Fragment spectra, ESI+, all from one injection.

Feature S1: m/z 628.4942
**+++ [> 20 %]** 628.498 [precursor], 611.472 [C32H67O10+ (loss of NH3)]
**++ [5–20 %]** 612.475, 415.254 [C18H39O10+], 133.086 [C6H13O3+]
**+ [≤ 5 %]** 613.477, 567.450, 373.328, 330.306, 329.303 [C20H41O3+], 309.193, 285.278 [C18H37O2+], 221.137 [C10H21O5+], 177.111 [C8H17O4+]
Best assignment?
[M+NH4]+ of C32H66O10; a weak lead is CCCCCCCCCCCCCCOCCOCCOCCOCCOCCOCCOCCOCCOCCO or something close to it. Class: Organooxygen compounds. Retention time: 438 s.
Possible structures for C32H66O10 [M+NH4]+ (probability): CCCCCCCCCCCCCCOCCOCCOCCOCCOCCOCCOCCOCCOCCO (50%) | other (50%)

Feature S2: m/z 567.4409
**+++ [> 20 %]** 567.445 [precursor], 371.228 [C16H35O9+], 329.301 [C20H41O3+], 285.278 [C18H37O2+], 221.139 [C10H21O5+], 177.111 [C8H17O4+], 133.085 [C6H13O3+]
**++ [5–20 %]** 479.385, 372.226, 283.169, 242.249, 241.251 [C16H33O+], 197.227 [C14H29+], 134.089
What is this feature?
Tentative composition C30H63O9+. A better scan would help confirm this. Retention time: 438 s.
Possible structures for C30H62O9 [M+H]+ (probability): CCCCCCCCCCCCCCOCCOCCOCCOCCOCCOCCOCCOCCO (30%) | CC(C)(C)OCCCCCCCCCCCCOCCOCCOCCOCCOCCOCCOCCO (4%) | other (66%)

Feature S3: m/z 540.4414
**+++ [> 20 %]** 540.445 [precursor], 524.423, 523.419 [C28H59O8+ (loss of NH3)], 327.200 [C14H31O8+]
**++ [5–20 %]** 525.427, 329.302, 328.206, 285.277 [C18H37O2+], 177.113, 133.084
**+ [≤ 5 %]** 479.392 [C26H55O7+ (loss of C2H7NO)], 286.280, 265.162 [C12H25O6+], 221.137
What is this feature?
[M+NH4]+ of C28H58O8; a weak lead is CCCCCCCCCCCCCCOCCOCCOCCOCCOCCOCCOCCO or something close to it. Retention time: 439 s.
Possible structures for C28H58O8 [M+NH4]+ (probability): CCCCCCCCCCCCCCOCCOCCOCCOCCOCCOCCOCCO (64%) | other (36%)

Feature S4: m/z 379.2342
**+++ [> 20 %]** 251.089, 250.086 [C16H12NO2+ (piece *OC(=O)C(C#N)=C(c1ccccc1)c1ccccc1)], 232.075, 204.080 [C15H10N+ (piece *C(C#N)=C(c1ccccc1)c1ccccc1)]
**++ [5–20 %]** 252.096, 205.081, 203.072, 177.070 [C14H9+]
**+ [≤ 5 %]** 233.076, 202.064, 195.080, 178.074, 176.061, 105.032
What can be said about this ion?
Likely Octocrylene, CCCCC(CC)COC(=O)C(C#N)=C(c1ccccc1)c1ccccc1 (C24H27NO2, [M+NH4]+). Class: Benzene and substituted derivatives. Retention time: 440 s.
Possible structures for C24H27NO2 [M+NH4]+ (probability): Octocrylene, CCCCC(CC)COC(=O)C(C#N)=C(c1ccccc1)c1ccccc1 (77%) | octan-2-yl 2-cyano-3,3-diphenylprop-2-enoate, CCCCCCC(C)OC(=O)C(C#N)=C(c1ccccc1)c1ccccc1 (4%) | other (19%)

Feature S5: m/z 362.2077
**+++ [> 20 %]** 250.085 [C16H12NO2+], 232.074 [C16H10NO+], 204.079 [C15H10N+], 203.073, 163.074 [C10H11O2+], 105.033 [C7H5O+]
**++ [5–20 %]** 251.088, 233.078, 205.077, 178.077, 177.068 [C14H9+], 176.062, 164.078
**+ [≤ 5 %]** 169.065 [C12H9O+]
Identity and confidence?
[M+H]+ of C24H27NO2; a weak lead is Octocrylene, CCCCC(CC)COC(=O)C(C#N)=C(c1ccccc1)c1ccccc1 or something close to it. A better scan would help confirm this. Retention time: 440 s.
Possible structures for C24H27NO2 [M+H]+ (probability): Octocrylene, CCCCC(CC)COC(=O)C(C#N)=C(c1ccccc1)c1ccccc1 (42%) | other (58%)

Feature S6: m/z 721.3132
**+++ [> 20 %]** 721.321 [precursor], 719.461, 365.133, 177.090
**++ [5–20 %]** 581.427, 363.252, 363.218 [C21H31O5+], 337.208 [C21H30NaO2+], 283.270, 191.143 [C13H19O+], 189.110 [C9H17O4+], 165.089, 149.058, 105.035
Identity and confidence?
Ion C38H50NaO12+, likely [M+Na]+ of C38H50O12; structure open. A better scan would help confirm this. Retention time: 440 s.

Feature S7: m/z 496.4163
**+++ [> 20 %]** 496.420 [precursor], 480.397, 479.394 [C26H55O7+ (loss of NH3)]
**++ [5–20 %]** 285.278, 283.175 [C12H27O7+], 177.112, 133.085
**+ [≤ 5 %]** 481.400, 329.305, 286.282, 284.178, 221.139, 197.225
Best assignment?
[M+NH4]+ of C26H54O7; a weak lead is 3,6,9,12,15,18-Hexaoxadotriacontan-1-ol, CCCCCCCCCCCCCCOCCOCCOCCOCCOCCOCCO or something close to it. Class: Organooxygen compounds. Retention time: 441 s.
Possible structures for C26H54O7 [M+NH4]+ (probability): 3,6,9,12,15,18-Hexaoxadotriacontan-1-ol, CCCCCCCCCCCCCCOCCOCCOCCOCCOCCOCCO (66%) | other (34%)

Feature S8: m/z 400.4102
**+++ [> 20 %]** 400.413 [precursor], 383.404, 382.403 [C25H52NO+ (loss of H2O)]
**++ [5–20 %]** 387.716, 357.245, 352.398, 297.230, 295.190, 266.085, 263.245, 197.193, 193.108, 163.067, 111.115 [C8H15+]
What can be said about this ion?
Tentative composition C25H54NO2+. A better scan would help confirm this. Retention time: 442 s.

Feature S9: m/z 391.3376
**+++ [> 20 %]** 391.338 [precursor], 196.126, 195.121 [C8H19O5+], 133.085
**++ [5–20 %]** 373.309, 296.257, 295.260 [C19H35O2+ (loss of C3H12O3)], 292.223, 285.281, 197.225 [C14H29+], 197.124, 178.116, 177.113, 151.096 [C6H15O4+]
What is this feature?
Tentative composition C22H47O5+. A better scan would help confirm this. Retention time: 443 s.
Possible structures for C22H46O5 [M+H]+ (probability): 2-[2-[2-(2-tetradecoxyethoxy)ethoxy]ethoxy]ethanol, CCCCCCCCCCCCCCOCCOCCOCCOCCO (33%) | other (67%)

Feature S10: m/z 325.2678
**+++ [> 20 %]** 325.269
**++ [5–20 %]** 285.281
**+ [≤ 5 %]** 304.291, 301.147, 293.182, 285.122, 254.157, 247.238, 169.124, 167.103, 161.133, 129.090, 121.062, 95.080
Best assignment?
Tentative composition C18H38NaO3+. Another ion of the same compound would help confirm this. Retention time: 445 s.

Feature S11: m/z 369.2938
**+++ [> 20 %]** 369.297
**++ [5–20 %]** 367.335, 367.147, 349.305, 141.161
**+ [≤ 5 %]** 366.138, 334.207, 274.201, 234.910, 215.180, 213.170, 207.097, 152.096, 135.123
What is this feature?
Ion formula C20H42NaO4+; adduct and structure open. Another ion of the same compound would help confirm this. Retention time: 445 s.

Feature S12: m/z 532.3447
**+++ [> 20 %]** 452.393, 436.370, 435.364 [C24H51O6+ (loss of H3NO3S)]
**++ [5–20 %]** 532.352, 530.345, 529.360, 513.389, 507.486, 453.392, 239.147, 208.129, 159.115 [C12H15+], 156.894, 89.060 [C4H9O2+]
Annotation?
Tentative composition C24H54NO9S+. A better scan would help confirm this. Retention time: 448 s.
Possible structures for C24H50O9S [M+NH4]+ (probability): CCCCCCCCCCCCCCOCCOCCOCCOCCOCCOS(=O)(=O)O (33%) | other (67%)

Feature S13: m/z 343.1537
**+++ [> 20 %]** 163.074 [C10H11O2+], 105.033 [C7H5O+]
**++ [5–20 %]** 341.264, 287.703, 279.145, 164.078, 155.103, 106.036
**+ [≤ 5 %]** 303.230, 302.155, 292.161, 221.221, 144.950, 96.087
Best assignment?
[M+H]+ of C20H22O5; best candidate, uncertain: Di(propylene glycol) dibenzoate, CC(COCC(C)OC(=O)c1ccccc1)OC(=O)c1ccccc1. A better scan would help confirm this. Retention time: 451 s.
Possible structures for C20H22O5 [M+H]+ (probability): Di(propylene glycol) dibenzoate, CC(COCC(C)OC(=O)c1ccccc1)OC(=O)c1ccccc1 (60%) | 2-(2-benzoyloxypropoxy)propyl benzoate, CC(COC(=O)c1ccccc1)OCC(C)OC(=O)c1ccccc1 (7%) | 3-(3-benzoyloxypropoxy)propyl benzoate, O=C(OCCCOCCCOC(=O)c1ccccc1)c1ccccc1 (6%) | 2-(1-benzoyloxypropan-2-yloxy)propyl benzoate, CC(COC(=O)c1ccccc1)OC(C)COC(=O)c1ccccc1 (6%) | other (21%)

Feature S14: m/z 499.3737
**+++ [> 20 %]** 499.378 [precursor], 440.364, 439.357 [C30H47O2+ (loss of C2H4O2)], 249.185 [C16H25O2+], 191.178 [C14H23+], 189.163 [C14H21+], 175.145, 147.114 [C11H15+], 133.100 [C10H13+], 121.101 [C9H13+]
**++ [5–20 %]** 441.363, 235.170 [C15H23O2+], 192.183, 119.084 [C9H11+]
Which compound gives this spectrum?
Tentative composition C32H51O4+. Class: Prenol lipids. Retention time: 453 s.

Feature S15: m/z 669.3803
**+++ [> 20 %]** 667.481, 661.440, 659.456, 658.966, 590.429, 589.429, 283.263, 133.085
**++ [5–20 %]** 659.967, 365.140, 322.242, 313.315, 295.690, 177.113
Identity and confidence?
Tentative composition C30H62NaO12S+. A better scan would help confirm this. Retention time: 455 s.

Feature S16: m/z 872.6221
**+++ [> 20 %]** 872.631 [precursor], 309.278 [C20H37O2+]
**++ [5–20 %]** 855.602 [C44H87O15+ (loss of NH3)], 310.280
**+ [≤ 5 %]** 869.499, 856.607, 654.730, 485.379, 441.358, 336.306, 309.225, 163.072, 129.092, 109.104
Best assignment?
Ion C44H90NO15+, likely [M+NH4]+ of C44H86O15; structure open. A better scan would help confirm this. Retention time: 456 s.
Possible structures for C44H86O15 [M+NH4]+ (probability): CCCCCCCCC=CCCCCCCCC(=O)OCCOCCOCCOCCOCCOCCOCCOCCOCCOCCOCCOCCOCCO (in silico) (14%) | other (86%)

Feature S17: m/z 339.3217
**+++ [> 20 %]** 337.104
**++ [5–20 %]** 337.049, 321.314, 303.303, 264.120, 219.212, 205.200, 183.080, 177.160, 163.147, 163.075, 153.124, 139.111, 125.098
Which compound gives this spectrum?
Tentative composition C22H43O2+. A better scan would help confirm this. Much of the strong signal is not assigned to this ion. Retention time: 456 s.

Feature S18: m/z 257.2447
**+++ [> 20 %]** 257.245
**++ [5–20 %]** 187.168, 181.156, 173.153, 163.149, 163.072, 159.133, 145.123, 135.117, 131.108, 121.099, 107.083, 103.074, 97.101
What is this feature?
Tentative composition C16H33O2+. A better scan would help confirm this. Retention time: 457 s.

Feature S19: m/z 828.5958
**+++ [> 20 %]** 828.602 [precursor], 309.278 [C20H37O2+]
**++ [5–20 %]** 812.573 [C41H82NO14+ (loss of CH4)], 811.579 [C42H83O14+ (loss of NH3)], 311.288, 310.281
**+ [≤ 5 %]** 826.460, 825.960, 825.570, 824.441, 551.315, 433.334, 135.115 [C10H15+], 133.084 [C6H13O3+]
Which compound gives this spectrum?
Ion C42H86NO14+, likely [M+NH4]+ of C42H82O14; structure open. A better scan would help confirm this. Retention time: 457 s.
Possible structures for C42H82O14 [M+NH4]+ (probability): CCCCCCCCC=CCCCCCCCC(=O)OCCOCCOCCOCCOCCOCCOCCOCCOCCOCCOCCOCCO (41%) | CCCCCCCCC=CCCCCCCCC(=O)C(O)COCCOCCOCCOCCOCCOCCOCCOCCOCCOCCOCCO (3%) | other (56%)

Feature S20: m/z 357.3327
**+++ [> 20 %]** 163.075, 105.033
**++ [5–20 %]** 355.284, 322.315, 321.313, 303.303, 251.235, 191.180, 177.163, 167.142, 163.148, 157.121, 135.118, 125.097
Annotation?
Ion C22H45O3+, likely [M+H]+ of C22H44O3; structure open. Retention time: 457 s.

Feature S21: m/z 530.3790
**+++ [> 20 %]** 530.383 [precursor], 514.357, 513.355 [C32H49O5+ (loss of NH3)], 496.351, 495.346 [C32H47O4+ (loss of H2O + NH3)], 454.336, 453.336 [C30H45O3+ (loss of C2H7NO2)], 435.325 [C30H43O2+ (loss of C2H9NO3)], 191.178 [C14H23+]
**++ [5–20 %]** 375.302, 192.183, 149.132 [C11H17+], 131.084 [C10H11+], 119.083 [C9H11+]
Annotation?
Tentative composition C32H52NO5+. A better scan would help confirm this. Retention time: 458 s.
Possible structures for C32H48O5 [M+NH4]+ (probability): CC(=O)OC1CCC2(C)C(CCC3(C)C2C2OC2C24OC(=O)C5(CCC(C)(C)CC52)CCC34C)C1(C)C (6%) | CC(=O)OC1CCC2(C)C(CCC3(C)C2CCC2C4C(C)C5(C)OC(=O)C4(CCC23C)CC5=O)C1(C)C (5%) | CC(=O)OC1CCC2(C)C(CCC3(C)C2CC=C2C4CC5(C)C(=O)OC5C(O)C4(C)CCC23C)C1(C)C (4%) | other (85%)

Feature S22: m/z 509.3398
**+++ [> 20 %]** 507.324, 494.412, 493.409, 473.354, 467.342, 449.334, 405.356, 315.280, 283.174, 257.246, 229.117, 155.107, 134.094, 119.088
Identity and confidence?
Tentative composition C27H50NaO7+. Another ion of the same compound would help confirm this. Retention time: 460 s.

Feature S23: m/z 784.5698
**+++ [> 20 %]** 784.578 [precursor], 767.546 [C40H79O13+ (loss of NH3)], 309.276 [C20H37O2+]
**++ [5–20 %]** 782.512, 782.465, 765.526, 442.219, 435.333 [C23H47O7+], 365.125, 223.135, 169.088, 145.103, 137.132 [C10H17+], 117.073
What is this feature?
Tentative composition C40H82NO13+. A better scan would help confirm this. Retention time: 460 s.

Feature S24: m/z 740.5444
**+++ [> 20 %]** 740.550 [precursor], 309.278 [C20H37O2+]
**++ [5–20 %]** 723.523 [C38H75O12+ (loss of NH3)], 310.279
**+ [≤ 5 %]** 738.538, 725.517, 724.530, 640.455 [C32H66NO11+], 441.340, 337.103, 311.282, 210.118, 125.092, 121.102
What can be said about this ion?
Ion C38H78NO12+, likely [M+NH4]+ of C38H74O12; structure open. A better scan would help confirm this. Retention time: 461 s.
Possible structures for C38H74O12 [M+NH4]+ (probability): CCCCCCCCC=CCCCCCCCC(=O)OCCOCCOCCOCCOCCOCCOCCOCCOCCOCCO (in silico) (14%) | other (86%)

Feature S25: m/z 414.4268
**+++ [> 20 %]** 414.429 [precursor], 397.423, 396.419 [C26H54NO+ (loss of H2O)]
**++ [5–20 %]** 411.306, 378.407 [C26H52N+ (loss of 2 H2O)], 317.302, 107.070
**+ [≤ 5 %]** 412.310, 366.410 [C25H52N+ (loss of CH4O2)], 295.160, 292.124, 199.116, 129.054, 108.078
Identity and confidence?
Tentative composition C26H56NO2+. A better scan would help confirm this. Retention time: 461 s.

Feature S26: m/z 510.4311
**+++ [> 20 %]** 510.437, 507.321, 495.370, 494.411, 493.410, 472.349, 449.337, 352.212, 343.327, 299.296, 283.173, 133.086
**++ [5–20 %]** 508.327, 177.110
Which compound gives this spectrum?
Tentative composition C27H60NO7+. A better scan would help confirm this. Retention time: 462 s.

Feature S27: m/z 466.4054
**+++ [> 20 %]** 450.383, 449.382 [C25H53O6+ (loss of NH3)], 239.147 [C10H23O6+], 133.085
**++ [5–20 %]** 451.385, 299.293, 211.239 [C15H31+], 134.091
**+ [≤ 5 %]** 405.360, 291.266, 240.148, 221.138, 195.122 [C8H19O5+], 177.110
Best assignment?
Ion C25H56NO6+, likely [M+NH4]+ of C25H52O6; structure open. Retention time: 463 s.
Possible structures for C25H52O6 [M+NH4]+ (probability): CCCCCCCCCCCCCCCOCCOCCOCCOCCOCCO (48%) | CC(C)CCCC(C)CCCC(C)CCOCCOCCOCCOCCOCCO (4%) | other (48%)

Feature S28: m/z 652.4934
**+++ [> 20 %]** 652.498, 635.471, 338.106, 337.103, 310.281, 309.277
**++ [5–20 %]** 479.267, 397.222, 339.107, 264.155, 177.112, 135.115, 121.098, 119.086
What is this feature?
Tentative composition C34H70NO10+. A better scan would help confirm this. Retention time: 463 s.

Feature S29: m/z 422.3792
**+++ [> 20 %]** 406.358, 405.355 [C23H49O5+ (loss of NH3)], 195.123 [C8H19O5+], 133.086
**++ [5–20 %]** 407.367, 299.288, 196.126, 177.112, 157.099, 151.097 [C6H15O4+]
**+ [≤ 5 %]** 381.200, 285.848, 211.243 [C15H31+], 135.095
What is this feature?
Tentative composition C23H52NO5+. A better scan would help confirm this. Retention time: 463 s.
Possible structures for C23H48O5 [M+NH4]+ (probability): 2-[2-[2-(2-pentadecoxyethoxy)ethoxy]ethoxy]ethanol, CCCCCCCCCCCCCCCOCCOCCOCCOCCO (27%) | other (73%)

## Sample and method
Organism or sample type: Homo sapiens
MS platform: maXis
Preparation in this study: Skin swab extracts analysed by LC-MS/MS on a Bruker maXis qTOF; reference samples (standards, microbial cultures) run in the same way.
Material: skin swab
Data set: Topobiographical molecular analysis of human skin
